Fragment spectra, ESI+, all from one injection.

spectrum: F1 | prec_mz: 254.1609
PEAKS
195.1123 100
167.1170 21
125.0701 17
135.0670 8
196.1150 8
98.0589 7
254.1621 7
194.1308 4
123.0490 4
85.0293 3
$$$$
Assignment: Peaks explained: 195.1123 C10H15N2O2+, 167.1170 C9H15N2O+, 135.0670 C6H7N4+, 125.0701 C6H9N2O+, 98.0589 C5H8NO+. [M+H]+ of C11H19N5O2; a weak lead is Verpacamide A, NC(N)=NCCCC1NC(=O)C2CCCN2C1=O or something close to it. Likely class: Carboxylic acids and derivatives. Retention time: 25 s.
Ranked candidates for C11H19N5O2 [M+H]+: Verpacamide A, NC(N)=NCCCC1NC(=O)C2CCCN2C1=O 67%; not listed 33%

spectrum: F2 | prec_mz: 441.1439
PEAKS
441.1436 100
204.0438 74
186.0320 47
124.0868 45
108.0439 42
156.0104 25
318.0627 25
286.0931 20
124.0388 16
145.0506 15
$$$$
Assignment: Fragment formulas: 186.0320 C6H8N3O2S+, 124.0868 C6H10N3+, 108.0439 C6H6NO+. Likely Cc1cc(C)nc(NS(=O)(=O)c2ccc(NC3OC(CO)C(O)C(O)C3O)cc2)n1 (C18H24N4O7S, [M+H]+). Likely class: Benzene and substituted derivatives. Retention time: 63 s.
Ranked candidates for C18H24N4O7S [M+H]+: Cc1cc(C)nc(NS(=O)(=O)c2ccc(NC3OC(CO)C(O)C(O)C3O)cc2)n1 75%; not listed 25%

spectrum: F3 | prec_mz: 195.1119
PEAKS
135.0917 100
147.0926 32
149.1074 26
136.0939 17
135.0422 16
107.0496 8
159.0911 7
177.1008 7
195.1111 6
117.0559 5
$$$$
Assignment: Peaks explained: 149.1074 C9H13N2+, 135.0917 C8H11N2+, 107.0496 C7H7O+. C10H15N2O2+; most likely C10H14N2O2 as [M+H]+. No structure assigned. Retention time: 145 s.

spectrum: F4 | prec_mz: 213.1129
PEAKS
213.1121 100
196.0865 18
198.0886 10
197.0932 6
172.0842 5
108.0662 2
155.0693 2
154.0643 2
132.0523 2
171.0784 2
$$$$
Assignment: Ion formula C12H13N4+; adduct and structure open. This scan alone may not settle the call. Retention time: 178 s.

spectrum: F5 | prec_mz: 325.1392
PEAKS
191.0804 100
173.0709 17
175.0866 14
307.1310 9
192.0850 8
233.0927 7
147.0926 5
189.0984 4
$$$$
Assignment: Main product ions: 191.0804 C10H11N2O2+, 175.0866 C10H11N2O+, 173.0709 C10H9N2O+. Likely Quinoxalinedione + 2Methyl +, Cc1cc2[nH]c(=O)c(=O)n(CC(O)C(O)C(O)CO)c2cc1C (C15H20N2O6, [M+H]+). Likely class: Diazanaphthalenes. Retention time: 192 s.
Ranked candidates for C15H20N2O6 [M+H]+: Quinoxalinedione + 2Methyl +, Cc1cc2[nH]c(=O)c(=O)n(CC(O)C(O)C(O)CO)c2cc1C 79%; Cc1cc2[nH]c(=O)c(=O)[nH]c2c(CC(O)C(O)C(O)CO)c1C 5%; not listed 16%

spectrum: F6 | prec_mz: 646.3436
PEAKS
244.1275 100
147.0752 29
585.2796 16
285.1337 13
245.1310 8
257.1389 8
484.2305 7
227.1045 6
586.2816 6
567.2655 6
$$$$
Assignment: Fragment formulas: 244.1275 C10H18N3O4+, 147.0752 C5H11N2O3+. Best ion formula, uncertain: C32H48N5O9+. Retention time: 222 s.

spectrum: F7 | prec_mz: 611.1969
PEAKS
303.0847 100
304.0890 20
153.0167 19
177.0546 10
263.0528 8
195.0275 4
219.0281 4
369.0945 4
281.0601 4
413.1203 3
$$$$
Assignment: Main product ions: 303.0847 C16H15O6+, 263.0528 C13H11O6+, 195.0275 C9H7O5+, 177.0546 C10H9O3+. [M+H]+ of C28H34O15; a weak lead is Hesperidin, COc1ccc(C2CC(=O)c3c(O)cc(OC4OC(COC5OC(C)C(O)C(O)C5O)C(O)C(O)C4O)cc3O2)cc1O or something close to it. Likely class: Flavonoids. Retention time: 244 s.
Ranked candidates for C28H34O15 [M+H]+: Hesperidin, COc1ccc(C2CC(=O)c3c(O)cc(OC4OC(COC5OC(C)C(O)C(O)C5O)C(O)C(O)C4O)cc3O2)cc1O 51%; Neohesperidin, COc1ccc(C2CC(=O)c3c(O)cc(OC4OC(CO)C(O)C(O)C4OC4OC(C)C(O)C(O)C4O)cc3O2)cc1O 15%; not listed 34%

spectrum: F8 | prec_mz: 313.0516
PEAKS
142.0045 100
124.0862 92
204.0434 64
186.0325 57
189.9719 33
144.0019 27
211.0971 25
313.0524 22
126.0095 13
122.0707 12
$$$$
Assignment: Fragments: 186.0325 C6H8N3O2S+, 142.0045 C6H5ClNO+, 124.0862 C6H10N3+. Tentatively Cc1cc(C)nc(NS(=O)(=O)c2ccc(N)c(Cl)c2)n1 (C12H13ClN4O2S, [M+H]+). Likely class: Benzene and substituted derivatives. Retention time: 251 s.
Ranked candidates for C12H13ClN4O2S [M+H]+: Cc1cc(C)nc(NS(=O)(=O)c2ccc(N)c(Cl)c2)n1 65%; Cc1cc(C)nc(NS(=O)(=O)c2ccc(N)cc2Cl)n1 5%; not listed 30%

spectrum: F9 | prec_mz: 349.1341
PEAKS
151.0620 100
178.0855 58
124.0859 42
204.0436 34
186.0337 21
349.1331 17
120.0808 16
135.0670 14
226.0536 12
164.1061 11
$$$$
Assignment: Fragments: 226.0536 C10H12NO3S+, 178.0855 C10H12NO2+, 164.1061 C10H14NO+, 124.0859 C6H10N3+, 120.0808 C8H10N+. [M+H]+ of C16H20N4O3S; a weak lead is Cc1cc(C)nc(NS(=O)(=O)c2ccc(NC(=O)C(C)C)cc2)n1 or something close to it. Likely class: Benzene and substituted derivatives. Retention time: 260 s.

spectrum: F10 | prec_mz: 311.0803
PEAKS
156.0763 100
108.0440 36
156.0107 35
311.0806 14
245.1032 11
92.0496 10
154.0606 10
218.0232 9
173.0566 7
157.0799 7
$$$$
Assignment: Assigned ions: 245.1032 C12H13N4O2+, 156.0763 C6H10N3O2+, 156.0107 C6H6NO2S+, 108.0440 C6H6NO+. Likely Sulfadimethoxine, COc1cc(NS(=O)(=O)c2ccc(N)cc2)nc(OC)n1 (C12H14N4O4S, [M+H]+). Likely class: Benzene and substituted derivatives. Retention time: 261 s.
Ranked candidates for C12H14N4O4S [M+H]+: Sulfadimethoxine, COc1cc(NS(=O)(=O)c2ccc(N)cc2)nc(OC)n1 79%; sulphamoprine, COc1cc(OC)nc(NS(=O)(=O)c2ccc(N)cc2)n1 9%; Sulfadoxine, COc1ncnc(NS(=O)(=O)c2ccc(N)cc2)c1OC 5%; not listed 7%

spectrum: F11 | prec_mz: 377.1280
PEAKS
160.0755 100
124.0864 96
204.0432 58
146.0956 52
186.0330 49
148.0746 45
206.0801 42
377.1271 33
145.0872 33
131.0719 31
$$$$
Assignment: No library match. No formula scored well. Low-mass fragments fit 146.0956 C10H12N+, 124.0864 C6H10N3+. Retention time: 269 s.

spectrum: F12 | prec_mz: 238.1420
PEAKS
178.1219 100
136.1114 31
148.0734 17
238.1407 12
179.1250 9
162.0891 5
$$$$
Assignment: Main product ions: 178.1219 C11H16NO+, 136.1114 C9H14N+. C13H20NO3+; most likely C13H19NO3 as [M+H]+. No structure assigned. Retention time: 324 s.

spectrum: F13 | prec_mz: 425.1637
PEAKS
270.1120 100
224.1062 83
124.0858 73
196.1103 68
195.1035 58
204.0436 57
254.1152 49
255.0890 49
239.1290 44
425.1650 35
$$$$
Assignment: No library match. Tentative formulas, best first: C22H25N4O3S+ (score 0.46, explains 92%). Low-mass fragments fit 124.0858 C6H10N3+. Retention time: 335 s.

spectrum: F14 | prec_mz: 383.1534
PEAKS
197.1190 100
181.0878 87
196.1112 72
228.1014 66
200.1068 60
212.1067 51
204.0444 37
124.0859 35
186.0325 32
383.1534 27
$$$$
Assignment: Assigned ions: 228.1014 C14H14NO2+, 212.1067 C14H14NO+, 200.1068 C13H14NO+, 124.0859 C6H10N3+. Best ion formula, uncertain: C20H23N4O2S+. Retention time: 376 s.

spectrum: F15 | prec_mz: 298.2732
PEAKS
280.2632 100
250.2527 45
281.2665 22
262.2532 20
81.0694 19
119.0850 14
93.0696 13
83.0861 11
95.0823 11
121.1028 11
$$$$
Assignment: Fragment formulas: 280.2632 C18H34NO+, 262.2532 C18H32N+, 250.2527 C17H32N+. C18H36NO2+; most likely C18H35NO2 as [M+H]+. No structure assigned. Retention time: 385 s.

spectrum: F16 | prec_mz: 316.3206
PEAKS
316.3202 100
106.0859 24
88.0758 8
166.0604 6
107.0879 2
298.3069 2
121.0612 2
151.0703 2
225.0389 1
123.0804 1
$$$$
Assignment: Ion formula C19H42NO2+; adduct and structure open. This scan alone may not settle the call. Retention time: 398 s.

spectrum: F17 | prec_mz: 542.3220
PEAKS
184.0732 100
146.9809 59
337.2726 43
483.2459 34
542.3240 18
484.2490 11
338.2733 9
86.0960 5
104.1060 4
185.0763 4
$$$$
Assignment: Peaks explained: 483.2459 C23H41NaO7P+, 337.2726 C21H37O3+, 146.9809 C2H5NaO4P+, 86.0960 C5H12N+. Best ion formula, uncertain: C26H50NNaO7P+. Likely class: Glycerophospholipids. Retention time: 404 s.

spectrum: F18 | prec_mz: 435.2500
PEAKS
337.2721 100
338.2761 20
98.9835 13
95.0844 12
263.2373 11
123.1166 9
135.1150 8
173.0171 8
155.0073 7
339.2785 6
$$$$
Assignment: Assigned ions: 337.2721 C21H37O3+, 263.2373 C18H31O+, 98.9835 H4O4P+, 95.0844 C7H11+. Tentatively the lipid LPA 18:2 (C21H39O7P, [M+H]+). Retention time: 421 s.

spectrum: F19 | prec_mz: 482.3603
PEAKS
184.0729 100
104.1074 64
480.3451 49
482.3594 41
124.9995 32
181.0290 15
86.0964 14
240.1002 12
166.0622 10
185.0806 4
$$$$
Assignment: Peaks explained: 184.0729 C5H15NO4P+, 124.9995 C2H6O4P+, 104.1074 C5H14NO+. Likely the lipid LPC O-16:0 (C24H52NO6P, [M+H]+). Retention time: 431 s.

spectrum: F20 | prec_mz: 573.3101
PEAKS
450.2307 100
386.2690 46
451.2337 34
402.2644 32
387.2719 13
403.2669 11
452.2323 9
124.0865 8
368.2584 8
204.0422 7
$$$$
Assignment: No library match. Tentative formulas, best first: C30H45N4O5S+ (score 0.11, explains 100%). Low-mass fragments fit 124.0865 C6H10N3+. Retention time: 433 s.

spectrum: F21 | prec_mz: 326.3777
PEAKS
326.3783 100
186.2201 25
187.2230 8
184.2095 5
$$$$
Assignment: [M]+ of C22H48N; probably Didecyl-dimethylammonium, CCCCCCCCCC[N+](C)(C)CCCCCCCCCC or a near isomer. Likely class: Organonitrogen compounds. Retention time: 477 s.
Ranked candidates for C22H48N [M]+: Didecyl-dimethylammonium, CCCCCCCCCC[N+](C)(C)CCCCCCCCCC 86%; not listed 14%

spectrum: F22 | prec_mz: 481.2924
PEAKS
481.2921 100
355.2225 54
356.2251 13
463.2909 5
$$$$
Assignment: C28H42NaO5+; most likely C28H42O5 as [M+Na]+. No structure assigned. This scan alone may not settle the call. Retention time: 509 s.
Ranked candidates for C28H42O5 [M+Na]+: Chaxine B, CC(C)C(C)C=CC(C)C1CCC2C(=CC(=O)OC3(C)CCC(O)CC3=O)C(=O)CCC21C 29%; not listed 71%

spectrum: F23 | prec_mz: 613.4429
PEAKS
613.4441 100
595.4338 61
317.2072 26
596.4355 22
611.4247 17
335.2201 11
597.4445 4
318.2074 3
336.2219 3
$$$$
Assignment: Peaks explained: 595.4338 C36H60NaO5+, 317.2072 C18H30NaO3+. C36H62NaO6+; most likely C36H62O6 as [M+Na]+. No structure assigned. Retention time: 568 s.

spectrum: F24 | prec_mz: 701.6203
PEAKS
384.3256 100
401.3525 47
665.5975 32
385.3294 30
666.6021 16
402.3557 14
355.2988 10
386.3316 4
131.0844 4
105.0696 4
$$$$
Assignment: Peaks explained: 401.3525 C26H45N2O+, 384.3256 C26H42NO+. Best ion formula, uncertain: C44H81N2O4+. Retention time: 574 s.
Ranked candidates for C44H80N2O4 [M+H]+: CCCCCCC(O)CCCCCCCCCCC(=O)NCc1cccc(CNC(=O)CCCCCCCCCCC(O)CCCCCC)c1 28%; CCCCCCC(O)CCCCCCCCCCC(=O)NCc1ccc(CNC(=O)CCCCCCCCCCC(O)CCCCCC)cc1 17%; CCCCCCCC(O)CCCCCCCCCC(=O)NCc1cccc(CNC(=O)CCCCCCCCCC(O)CCCCCCC)c1 3%; not listed 52%

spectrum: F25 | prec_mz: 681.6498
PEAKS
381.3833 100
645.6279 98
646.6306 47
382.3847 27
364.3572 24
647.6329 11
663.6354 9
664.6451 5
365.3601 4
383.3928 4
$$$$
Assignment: Assigned ions: 663.6354 C42H83N2O3+, 645.6279 C42H81N2O2+, 381.3833 C24H49N2O+, 364.3572 C24H46NO+. [M+H]+ of C42H84N2O4; a weak lead is CCCCCCC(O)CCCCCCCCCCC(=O)NCCCCCCNC(=O)CCCCCCCCCCC(O)CCCCCC or something close to it. Retention time: 577 s.
Ranked candidates for C42H84N2O4 [M+H]+: CCCCCCC(O)CCCCCCCCCCC(=O)NCCCCCCNC(=O)CCCCCCCCCCC(O)CCCCCC 51%; CCCCCCCCC(O)CCCCCCCCC(=O)NCCCCCCNC(=O)CCCCCCCCC(O)CCCCCCCC 4%; not listed 45%

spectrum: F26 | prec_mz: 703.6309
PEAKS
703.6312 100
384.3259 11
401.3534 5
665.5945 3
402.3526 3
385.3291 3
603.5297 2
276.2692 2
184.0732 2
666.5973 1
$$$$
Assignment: [M+H]+ of C44H82N2O4; a weak lead is CCCCCCCCC=CCCCCCCCC(=O)OCC(CN1CCN(C)CC1)OC(=O)CCCCCCCC=CCCCCCCCC or something close to it. This scan alone may not settle the call. Retention time: 578 s.
Ranked candidates for C44H82N2O4 [M+H]+: CCCCCCCCC=CCCCCCCCC(=O)OCC(CN1CCN(C)CC1)OC(=O)CCCCCCCC=CCCCCCCCC 63%; not listed 37%

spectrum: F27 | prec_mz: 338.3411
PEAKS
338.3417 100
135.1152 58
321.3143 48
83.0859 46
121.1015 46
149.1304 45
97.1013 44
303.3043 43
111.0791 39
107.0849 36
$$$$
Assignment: Peaks explained: 321.3143 C22H41O+, 121.1015 C9H13+, 97.1013 C7H13+, 83.0859 C6H11+. Tentatively the lipid FA 22:1 amide (C22H43NO, [M+H]+). Retention time: 582 s.

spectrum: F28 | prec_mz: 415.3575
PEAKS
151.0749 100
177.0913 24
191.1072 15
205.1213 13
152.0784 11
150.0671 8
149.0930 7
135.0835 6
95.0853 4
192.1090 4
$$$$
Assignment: Assigned ions: 205.1213 C13H17O2+, 177.0913 C11H13O2+, 151.0749 C9H11O2+. Best ion formula, uncertain: C28H47O2+. Likely class: Prenol lipids. Retention time: 617 s.
Ranked candidates for C28H46O2 [M+H]+: CC(C)=CCCC(C)CCCC(C)CCCC1(C)CCc2cc(O)c(C)c(C)c2O1 28%; CC(C)=CCCC(C)CCCC(C)CCCC1(C)CCc2c(C)c(O)cc(C)c2O1 13%; not listed 59%

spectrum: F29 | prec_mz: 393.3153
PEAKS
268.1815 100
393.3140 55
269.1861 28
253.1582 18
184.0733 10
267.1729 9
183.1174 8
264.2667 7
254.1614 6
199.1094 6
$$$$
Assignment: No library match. Tentative formulas, best first: C28H41O+ (score 0.70, explains 54%). If C28H41O+: main product ions: 267.1729 C19H23O+, 253.1582 C18H21O+. Retention time: 623 s.

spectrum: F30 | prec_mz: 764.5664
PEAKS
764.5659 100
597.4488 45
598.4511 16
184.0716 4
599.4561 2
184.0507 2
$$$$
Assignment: Ion formula C42H79NNaO9+; adduct and structure open. This ion alone may not settle the call. Retention time: 626 s.

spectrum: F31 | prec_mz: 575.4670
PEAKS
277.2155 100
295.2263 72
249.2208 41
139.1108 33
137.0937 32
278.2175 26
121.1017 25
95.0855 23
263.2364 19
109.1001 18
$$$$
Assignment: Fragments: 295.2263 C18H31O3+, 277.2155 C18H29O2+, 249.2208 C17H29O+. C36H63O5+; most likely C36H62O5 as [M+H]+. No structure assigned. Retention time: 627 s.

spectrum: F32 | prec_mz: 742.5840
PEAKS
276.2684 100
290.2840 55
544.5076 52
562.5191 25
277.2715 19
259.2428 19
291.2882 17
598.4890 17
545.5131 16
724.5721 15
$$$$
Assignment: Peaks explained: 724.5721 C42H78NO8+, 562.5191 C36H68NO3+, 544.5076 C36H66NO2+, 290.2840 C20H36N+, 276.2684 C19H34N+. C42H80NO9+; most likely C42H79NO9 as [M+H]+. No structure assigned. Retention time: 627 s.

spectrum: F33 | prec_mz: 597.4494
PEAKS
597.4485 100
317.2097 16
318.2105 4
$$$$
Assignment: Best ion formula, uncertain: C36H62NaO5+. Retention time: 633 s.

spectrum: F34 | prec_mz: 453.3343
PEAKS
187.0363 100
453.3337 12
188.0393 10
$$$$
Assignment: Best ion formula, uncertain: C28H46NaO3+. Retention time: 640 s.
Ranked candidates for C28H46O3 [M+Na]+: Cc1c(O)cc2c(c1C=O)OC(C)(CCCC(C)CCCC(C)CCCC(C)C)CC2 11%; Cc1cc(O)c(C=O)c2c1OC(C)(CCCC(C)CCCC(C)CCCC(C)C)CC2 10%; CC(=O)c1c(O)ccc2c1OC(C)(CCCC(C)CCCC(C)CCCC(C)C)CC2 6%; CC(=O)c1cc2c(cc1O)OC(C)(CCCC(C)CCCC(C)CCCC(C)C)CC2 4%; not listed 69%

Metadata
Source given for the study: food metagenome
Instrument: maXis
Extract: ethanol
Method: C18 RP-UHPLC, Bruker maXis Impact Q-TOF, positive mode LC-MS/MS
Material: food and beverage
Project: Global Foodomics dataset 3500
Tags: food
Repository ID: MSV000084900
